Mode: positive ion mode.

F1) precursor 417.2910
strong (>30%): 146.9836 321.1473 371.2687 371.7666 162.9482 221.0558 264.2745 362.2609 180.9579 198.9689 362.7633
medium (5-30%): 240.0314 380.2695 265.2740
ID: Unknown. Eluted at 6.8 min.

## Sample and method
Sample origin: Homo sapiens
Acquired on: maXis
This injection: time: time point 8; extract: methanol; material: saliva; treatment: before tooth brushing
Study: SEED - Saliva Metabolomics
Tags: SEED, Saliva
